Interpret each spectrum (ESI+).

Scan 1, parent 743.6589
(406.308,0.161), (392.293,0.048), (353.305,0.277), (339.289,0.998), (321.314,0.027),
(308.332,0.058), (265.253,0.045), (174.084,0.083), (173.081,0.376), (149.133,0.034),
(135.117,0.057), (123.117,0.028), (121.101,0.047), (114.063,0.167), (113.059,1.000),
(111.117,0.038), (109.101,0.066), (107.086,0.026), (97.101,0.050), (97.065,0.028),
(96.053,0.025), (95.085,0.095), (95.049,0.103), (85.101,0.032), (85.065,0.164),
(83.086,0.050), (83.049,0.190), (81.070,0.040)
Small ions: 173.081 C8H13O4+, 135.117 C10H15+, 113.059 C6H9O2+, 109.101 C8H13+, 97.101 C7H13+, 95.085 C7H11+, 95.049 C6H7O+, 85.065 C5H9O+, 83.049 C5H7O+. Observed at 1033 s. Collision energy 30.

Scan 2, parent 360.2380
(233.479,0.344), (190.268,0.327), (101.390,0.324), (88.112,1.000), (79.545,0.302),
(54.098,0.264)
Tentative composition C18H34NO6+. Another ion of the same compound would help confirm this. Much of the strong signal is not assigned to this ion. Observed at 1035 s. Collision energy 30.

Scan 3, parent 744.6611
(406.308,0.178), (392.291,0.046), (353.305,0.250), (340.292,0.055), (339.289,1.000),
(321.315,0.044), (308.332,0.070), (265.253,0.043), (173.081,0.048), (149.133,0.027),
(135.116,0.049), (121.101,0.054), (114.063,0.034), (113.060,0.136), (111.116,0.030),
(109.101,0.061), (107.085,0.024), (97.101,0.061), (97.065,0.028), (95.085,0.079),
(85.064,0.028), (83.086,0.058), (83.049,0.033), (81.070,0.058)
Small ions: 121.101 C9H13+, 113.060 C6H9O2+, 109.101 C8H13+, 97.101 C7H13+, 95.085 C7H11+, 83.086 C6H11+, 81.070 C6H9+. Candidate ion formulas, none certain: C46H86N3O4+, score 0.20. The spectrum may be mixed. Observed at 1034 s. Collision energy 30.

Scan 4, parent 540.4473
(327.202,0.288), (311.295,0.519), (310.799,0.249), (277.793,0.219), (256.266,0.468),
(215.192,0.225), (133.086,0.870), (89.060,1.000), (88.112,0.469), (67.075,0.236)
Composition C28H62NO8+; not identified further. Class: Organooxygen compounds. A better scan would help confirm this. The spectrum may be mixed. Observed at 1034 s. Collision energy 30.
Assigned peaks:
  327.202 C14H31O8+

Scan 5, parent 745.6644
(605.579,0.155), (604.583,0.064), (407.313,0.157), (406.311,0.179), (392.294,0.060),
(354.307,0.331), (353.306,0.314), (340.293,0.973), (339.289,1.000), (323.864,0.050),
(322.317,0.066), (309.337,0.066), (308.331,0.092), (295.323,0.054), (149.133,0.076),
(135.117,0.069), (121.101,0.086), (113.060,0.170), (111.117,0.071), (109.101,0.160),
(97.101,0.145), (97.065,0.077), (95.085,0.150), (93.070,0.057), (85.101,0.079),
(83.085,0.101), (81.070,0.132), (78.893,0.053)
Small ions: 135.117 C10H15+, 121.101 C9H13+, 113.060 C6H9O2+, 111.117 C8H15+, 109.101 C8H13+, 97.101 C7H13+, 95.085 C7H11+, 93.070 C7H9+, 85.101 C6H13+, 83.085 C6H11+, 81.070 C6H9+. The spectrum may be mixed. Observed at 1036 s. Collision energy 30.

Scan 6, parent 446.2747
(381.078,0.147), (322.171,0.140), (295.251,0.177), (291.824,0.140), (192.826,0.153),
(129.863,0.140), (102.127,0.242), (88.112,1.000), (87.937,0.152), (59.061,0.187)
Small ions: 102.127 C6H16N+, 88.112 C5H14N+. Candidate ion formulas, none certain: C22H40NO8+, score 0.55. The spectrum may be mixed. Observed at 1036 s. Collision energy 30.

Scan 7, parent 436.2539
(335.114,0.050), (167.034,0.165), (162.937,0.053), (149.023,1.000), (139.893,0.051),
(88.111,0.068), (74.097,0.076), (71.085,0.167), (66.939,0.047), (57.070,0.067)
Small ions: 74.097 C4H12N+, 71.085 C5H11+, 57.070 C4H9+. The spectrum may be mixed. Observed at 1035 s. Collision energy 30.

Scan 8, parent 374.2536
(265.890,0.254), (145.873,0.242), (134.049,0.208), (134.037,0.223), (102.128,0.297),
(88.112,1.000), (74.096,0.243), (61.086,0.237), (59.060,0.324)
Tentative composition C19H36NO6+. A better scan would help confirm this. The spectrum may be mixed. Observed at 1035 s. Collision energy 30.
Assigned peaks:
  134.037 C8H6O2+•
  102.128 C6H16N+
  88.112 C5H14N+
  74.096 C4H12N+

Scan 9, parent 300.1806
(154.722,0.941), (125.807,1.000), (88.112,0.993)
Tentative composition C15H26NO5+. Another ion of the same compound would help confirm this. Much of the strong signal is not assigned to this ion. Observed at 1031 s. Collision energy 30.

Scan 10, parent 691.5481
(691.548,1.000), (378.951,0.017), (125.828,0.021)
Composition C40H76NaO7+; not identified further. Another ion of the same compound would help confirm this. Observed at 1034 s. Collision energy 30.

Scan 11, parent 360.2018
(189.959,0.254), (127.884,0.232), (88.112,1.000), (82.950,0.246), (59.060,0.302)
Tentative composition C17H30NO7+. Another ion of the same compound would help confirm this. Much of the strong signal is not assigned to this ion. The spectrum may be mixed. Observed at 1031 s. Collision energy 30.

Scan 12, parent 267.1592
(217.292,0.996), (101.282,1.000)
Composition C15H23O4+; not identified further. A better scan would help confirm this. Much of the strong signal is not assigned to this ion. Observed at 1031 s. Collision energy 30.

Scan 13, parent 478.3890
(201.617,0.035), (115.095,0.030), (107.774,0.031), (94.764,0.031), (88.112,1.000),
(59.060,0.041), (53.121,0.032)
Tentative composition C29H52NO4+. Class: Steroids and steroid derivatives. Observed at 1035 s. Collision energy 30.
Assigned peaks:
  88.112 C5H14N+

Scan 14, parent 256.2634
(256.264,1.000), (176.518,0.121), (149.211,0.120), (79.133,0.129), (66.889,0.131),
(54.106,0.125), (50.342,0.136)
Tentative composition C16H34NO+. Possibly formed in the source. Observed at 1036 s. Collision energy 30.

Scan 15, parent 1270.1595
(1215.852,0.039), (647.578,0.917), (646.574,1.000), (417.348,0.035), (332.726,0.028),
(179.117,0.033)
Composition C78H154N2NaO8+; not identified further. Another ion of the same compound would help confirm this. Much of the strong signal is not assigned to this ion. Observed at 1034 s. Collision energy 30.

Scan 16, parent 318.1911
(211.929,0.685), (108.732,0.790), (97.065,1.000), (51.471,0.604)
Tentative composition C15H28NO6+. A better scan would help confirm this. Much of the strong signal is not assigned to this ion. Observed at 1033 s. Collision energy 30.

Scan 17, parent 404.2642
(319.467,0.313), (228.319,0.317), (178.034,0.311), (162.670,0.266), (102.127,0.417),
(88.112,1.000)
Tentative composition C20H38NO7+. A better scan would help confirm this. Observed at 1032 s. Collision energy 30.
Assigned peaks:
  178.034 C5H8NO6+
  102.127 C6H16N+
  88.112 C5H14N+

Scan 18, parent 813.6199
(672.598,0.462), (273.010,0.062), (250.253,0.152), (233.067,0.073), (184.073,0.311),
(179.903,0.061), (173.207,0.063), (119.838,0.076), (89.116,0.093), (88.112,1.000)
Tentative composition C46H87NO8P+. The selected precursor is its M+1 isotope peak. The spectrum may be mixed. Observed at 1034 s. Collision energy 30.

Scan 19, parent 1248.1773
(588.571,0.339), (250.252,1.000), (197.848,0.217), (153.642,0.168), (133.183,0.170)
Likely the lipid Cer 39:1;O3 (C39H77NO4, [2M+H]+). Another ion of the same compound would help confirm this. Observed at 1034 s. Collision energy 30.
Assigned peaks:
  250.252 C17H32N+

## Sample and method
Organism: Caenorhabditis elegans
Instrument: Thermo Orbitrap ID-X Tribrid
Medium: NGM plates with OP50, 51 mM NaCl
Material: whole worms (day 1 adults)
Time: day 1 adult
Method: positive mode lipidomics, C18
Genotype: osm-8(dr170) mutant
This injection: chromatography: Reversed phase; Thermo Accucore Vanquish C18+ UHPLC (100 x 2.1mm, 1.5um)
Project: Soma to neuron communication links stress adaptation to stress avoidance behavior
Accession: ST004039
